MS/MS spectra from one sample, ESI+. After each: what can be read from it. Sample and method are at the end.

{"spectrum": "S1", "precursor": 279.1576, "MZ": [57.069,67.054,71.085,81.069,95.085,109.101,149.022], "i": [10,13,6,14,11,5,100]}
Ion C16H23O4+, likely [M+H]+ of C16H22O4; structure open. Likely class: Benzene and substituted derivatives. Observed at 15.7 min.
Candidates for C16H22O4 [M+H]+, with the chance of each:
  0.30 Dibutyl phthalate, CCCCOC(=O)c1ccccc1C(=O)OCCCC
  0.08 Diisobutyl phthalate, CC(C)COC(=O)c1ccccc1C(=O)OCC(C)C
  0.62 something else

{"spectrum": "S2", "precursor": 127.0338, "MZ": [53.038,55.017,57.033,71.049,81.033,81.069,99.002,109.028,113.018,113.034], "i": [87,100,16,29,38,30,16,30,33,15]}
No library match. No formula scored well. Neutral losses: C2H4 to 99.002. Fragments with one fitting formula: 53.038 C4H5+. Observed at 15.6 min.

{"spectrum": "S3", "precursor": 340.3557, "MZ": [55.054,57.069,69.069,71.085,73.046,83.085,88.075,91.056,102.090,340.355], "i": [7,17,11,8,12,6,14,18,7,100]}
The ion is C22H46NO+. Likely class: Fatty Acyls. Observed at 15.6 min.

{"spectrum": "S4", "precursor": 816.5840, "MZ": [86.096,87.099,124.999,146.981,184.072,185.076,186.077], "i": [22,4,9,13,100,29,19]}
Main product ions: 146.981 C2H5NaO4P+, 86.096 C5H12N+. Best ion formula, uncertain: C46H84NNaO7P+. Likely class: Glycerophospholipids. Observed at 15.6 min.

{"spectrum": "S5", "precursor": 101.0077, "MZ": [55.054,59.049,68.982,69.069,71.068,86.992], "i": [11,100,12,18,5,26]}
Reads as magnesium adduct ion (MgC2H5O3+). This scan alone may not settle the call. Observed at 15.7 min.

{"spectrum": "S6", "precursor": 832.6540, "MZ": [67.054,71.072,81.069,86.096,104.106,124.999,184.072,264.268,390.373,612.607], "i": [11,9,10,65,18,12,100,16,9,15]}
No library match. No formula scored well. Fragments with one fitting formula: 104.106 C5H14NO+, 86.096 C5H12N+, 81.069 C6H9+, 67.054 C5H7+. Possible markers: 104.106 (choline). Observed at 15.7 min.

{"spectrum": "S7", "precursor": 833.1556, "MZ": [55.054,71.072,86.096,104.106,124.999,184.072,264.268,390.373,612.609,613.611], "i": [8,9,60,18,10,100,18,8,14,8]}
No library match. No formula scored well. Fragments with one fitting formula: 104.106 C5H14NO+, 86.096 C5H12N+, 55.054 C4H7+. Possible markers: 104.106 (choline). Observed at 15.7 min.

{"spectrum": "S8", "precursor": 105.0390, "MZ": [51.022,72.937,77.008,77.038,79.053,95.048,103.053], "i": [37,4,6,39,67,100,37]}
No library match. No formula scored well. Observed at 15.7 min.

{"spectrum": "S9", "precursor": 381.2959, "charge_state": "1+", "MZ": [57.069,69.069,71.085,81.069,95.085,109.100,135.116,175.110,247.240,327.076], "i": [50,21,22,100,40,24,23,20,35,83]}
Likely the lipid MG 18:0 (C21H42O4, [M+Na]+). This ion alone may not settle the call. Observed at 15.6 min.

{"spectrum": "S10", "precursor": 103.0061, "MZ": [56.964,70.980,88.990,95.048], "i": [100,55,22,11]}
Reads as calcium adduct ion (CaC2H7O2+). Observed at 15.7 min.

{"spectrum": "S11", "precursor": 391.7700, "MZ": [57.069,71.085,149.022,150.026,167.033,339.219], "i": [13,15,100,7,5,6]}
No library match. No formula scored well. Fragments with one fitting formula: 71.085 C5H11+, 57.069 C4H9+. Observed at 15.7 min.

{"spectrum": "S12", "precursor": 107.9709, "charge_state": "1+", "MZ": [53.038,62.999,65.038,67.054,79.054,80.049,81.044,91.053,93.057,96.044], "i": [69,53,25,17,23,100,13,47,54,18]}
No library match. No formula scored well. Observed at 15.7 min.

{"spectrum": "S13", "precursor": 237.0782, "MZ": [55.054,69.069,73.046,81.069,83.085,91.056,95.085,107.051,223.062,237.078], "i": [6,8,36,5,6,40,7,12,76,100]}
Reads as siloxane background ion. Observed at 15.7 min.

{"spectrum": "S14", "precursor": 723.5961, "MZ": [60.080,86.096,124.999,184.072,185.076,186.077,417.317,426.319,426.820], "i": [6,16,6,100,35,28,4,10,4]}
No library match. No formula scored well. Fragments with one fitting formula: 86.096 C5H12N+, 60.080 C3H10N+. Observed at 15.6 min.

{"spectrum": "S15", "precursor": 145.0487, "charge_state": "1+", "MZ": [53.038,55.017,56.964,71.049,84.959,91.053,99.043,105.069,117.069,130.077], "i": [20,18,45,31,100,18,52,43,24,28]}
The ion is C6H9O4+. Much of the strong signal is not assigned to this ion. Observed at 15.6 min.

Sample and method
Sample origin: Homo sapiens
Acquired on: Orbitrap Fusion Lumos
Study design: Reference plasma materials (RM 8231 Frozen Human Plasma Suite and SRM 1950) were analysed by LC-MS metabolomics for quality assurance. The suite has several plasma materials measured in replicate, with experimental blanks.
Sample metadata: material: plasma (NIST RM 8231 suite); extract: cold ethanol protein precipitation; group: suite 3 material A; method: C18 HSS T3, positive mode
Study: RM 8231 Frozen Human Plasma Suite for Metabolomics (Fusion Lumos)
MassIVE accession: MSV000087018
